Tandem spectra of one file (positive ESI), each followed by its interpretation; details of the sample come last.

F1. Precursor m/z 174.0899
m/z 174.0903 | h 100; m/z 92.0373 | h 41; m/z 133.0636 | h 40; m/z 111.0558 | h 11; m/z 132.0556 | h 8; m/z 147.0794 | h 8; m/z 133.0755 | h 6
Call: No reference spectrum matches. No confident formula. Losses from the precursor: HCN to 147.0794. Fragments with one fitting formula: 132.0556 C7H6N3+. Eluted at 778 s.

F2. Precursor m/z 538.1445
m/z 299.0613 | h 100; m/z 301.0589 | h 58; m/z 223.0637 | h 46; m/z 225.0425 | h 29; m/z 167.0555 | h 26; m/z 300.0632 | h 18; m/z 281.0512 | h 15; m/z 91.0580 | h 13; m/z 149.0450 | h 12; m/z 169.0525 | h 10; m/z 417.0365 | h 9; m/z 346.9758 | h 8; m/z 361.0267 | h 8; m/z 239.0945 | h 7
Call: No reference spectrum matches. No confident formula. Fragments with one fitting formula: 149.0450 C5H9O5+. Eluted at 705 s.

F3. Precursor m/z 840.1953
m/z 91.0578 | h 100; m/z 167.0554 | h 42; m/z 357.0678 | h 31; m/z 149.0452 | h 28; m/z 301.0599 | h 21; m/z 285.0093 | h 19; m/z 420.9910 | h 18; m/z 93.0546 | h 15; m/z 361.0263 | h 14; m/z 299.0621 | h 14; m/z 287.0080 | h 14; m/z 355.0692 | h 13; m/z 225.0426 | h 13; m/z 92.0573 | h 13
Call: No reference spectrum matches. No confident formula. Fragments with one fitting formula: 93.0546 C3H9O3+. Eluted at 754 s.

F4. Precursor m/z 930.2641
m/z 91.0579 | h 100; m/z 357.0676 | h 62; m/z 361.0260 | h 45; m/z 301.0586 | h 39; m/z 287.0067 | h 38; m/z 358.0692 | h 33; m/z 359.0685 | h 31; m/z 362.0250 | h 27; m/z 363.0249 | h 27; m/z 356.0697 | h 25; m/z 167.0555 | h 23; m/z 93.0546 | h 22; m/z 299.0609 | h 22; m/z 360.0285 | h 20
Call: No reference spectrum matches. No confident formula. Fragments with one fitting formula: 93.0546 C3H9O3+. Eluted at 764 s.

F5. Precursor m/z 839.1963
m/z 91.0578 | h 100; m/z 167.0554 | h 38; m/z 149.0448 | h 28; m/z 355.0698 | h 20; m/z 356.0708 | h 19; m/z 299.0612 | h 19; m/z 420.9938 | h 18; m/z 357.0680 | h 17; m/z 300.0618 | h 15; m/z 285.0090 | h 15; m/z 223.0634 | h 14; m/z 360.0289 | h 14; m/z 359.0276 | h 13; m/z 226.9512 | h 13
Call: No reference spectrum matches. No confident formula. Fragments with one fitting formula: 149.0448 C5H9O5+. Eluted at 753 s.

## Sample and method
Source given for the study: environmental samples
Mass spectrometer: Q Exactive
Depth (m): 10
Method: C18 reverse phase, Q Exactive
Material: seawater dissolved organic matter
Setting: reef
Extract: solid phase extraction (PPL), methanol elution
Title: DOM samples from Aruba 2019
Repository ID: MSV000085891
